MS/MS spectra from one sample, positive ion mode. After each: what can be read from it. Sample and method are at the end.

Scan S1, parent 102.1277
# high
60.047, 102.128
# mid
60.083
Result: Ion formula probably C6H16N+. Much of the strong signal is not assigned to this ion. Retention 4.4 min.

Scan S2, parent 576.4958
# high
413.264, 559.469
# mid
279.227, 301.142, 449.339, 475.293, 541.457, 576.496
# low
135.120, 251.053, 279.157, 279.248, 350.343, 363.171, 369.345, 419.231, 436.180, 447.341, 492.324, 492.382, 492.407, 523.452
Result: Ion formula probably C36H66NO4+. A better scan would help confirm this. Retention 4.4 min.

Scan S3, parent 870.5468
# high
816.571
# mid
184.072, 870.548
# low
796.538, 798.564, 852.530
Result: Ion formula probably C46H81NO12P+. Much of the strong signal is not assigned to this ion. Retention 4.4 min.

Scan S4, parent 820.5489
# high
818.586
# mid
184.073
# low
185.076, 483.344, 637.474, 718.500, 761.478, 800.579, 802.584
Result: Ion formula probably C46H79NO9P+. Retention 4.5 min.

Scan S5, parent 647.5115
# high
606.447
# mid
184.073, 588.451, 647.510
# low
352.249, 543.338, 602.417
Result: The ion is C35H72N2O6P+. A better scan would help confirm this. Much of the strong signal is not assigned to this ion. Retention 4.4 min.

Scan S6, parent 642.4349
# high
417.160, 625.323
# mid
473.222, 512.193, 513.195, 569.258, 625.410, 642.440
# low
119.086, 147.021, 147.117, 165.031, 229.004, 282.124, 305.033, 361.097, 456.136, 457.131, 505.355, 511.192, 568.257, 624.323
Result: Losses from the precursor: NH3 to 625.410. Fragments with one fitting formula: 119.086 C9H11+. Retention 4.7 min.

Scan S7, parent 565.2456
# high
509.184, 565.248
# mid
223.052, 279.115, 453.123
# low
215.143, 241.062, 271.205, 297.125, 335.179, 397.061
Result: Main product ions: 509.184 C25H35O7P2+, 453.123 C21H27O7P2+, 223.052 C11H12O3P+. Ion formula probably C29H43O7P2+. Retention 4.7 min.

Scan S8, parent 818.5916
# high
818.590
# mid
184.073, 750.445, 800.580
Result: Ion formula probably C44H85NO10P+. Retention 4.3 min.

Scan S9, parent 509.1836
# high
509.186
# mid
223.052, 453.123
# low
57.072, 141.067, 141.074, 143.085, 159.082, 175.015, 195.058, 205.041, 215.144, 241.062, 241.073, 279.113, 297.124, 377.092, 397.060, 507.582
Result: Reads as metal adduct ion. Retention 4.7 min.

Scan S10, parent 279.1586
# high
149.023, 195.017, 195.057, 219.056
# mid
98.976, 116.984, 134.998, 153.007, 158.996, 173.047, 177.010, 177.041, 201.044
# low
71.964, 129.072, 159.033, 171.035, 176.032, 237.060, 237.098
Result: C16H23O4+; most likely C16H22O4 as [M+H]+. No structure assigned. Much of the strong signal is not assigned to this ion. Retention 4.4 min.

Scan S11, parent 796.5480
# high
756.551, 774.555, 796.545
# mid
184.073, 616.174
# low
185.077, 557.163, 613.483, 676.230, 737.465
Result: Ion formula probably C42H80NNaO9P+. This ion alone may not settle the call. Retention 4.4 min.

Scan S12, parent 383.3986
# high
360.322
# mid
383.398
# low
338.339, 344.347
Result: Ion formula probably C24H51N2O+. A better scan would help confirm this. Much of the strong signal is not assigned to this ion. Retention 4.5 min.

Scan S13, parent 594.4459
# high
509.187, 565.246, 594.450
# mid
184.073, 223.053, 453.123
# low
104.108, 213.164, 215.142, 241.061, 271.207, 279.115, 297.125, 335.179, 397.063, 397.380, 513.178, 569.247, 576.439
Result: Fragments: 576.439 C31H63NO6P+, 279.115 C15H20O3P+, 271.207 C19H27O+, 223.053 C11H12O3P+. Ion formula probably C31H65NO7P+. Much of the strong signal is not assigned to this ion. Retention 4.7 min.

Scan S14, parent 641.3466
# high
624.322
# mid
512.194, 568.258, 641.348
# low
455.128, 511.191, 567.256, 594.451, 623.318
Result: Losses from the precursor: NH3 to 624.322. Retention 4.7 min.

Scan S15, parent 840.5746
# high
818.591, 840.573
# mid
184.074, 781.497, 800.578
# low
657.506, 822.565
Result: Ion formula probably C46H83NO10P+. A better scan would help confirm this. Retention 4.3 min.

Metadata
Source: Mus musculus
Time: 10 months
Material: plasma
Treatment: maternal Western high-fat diet, no BPA
Study: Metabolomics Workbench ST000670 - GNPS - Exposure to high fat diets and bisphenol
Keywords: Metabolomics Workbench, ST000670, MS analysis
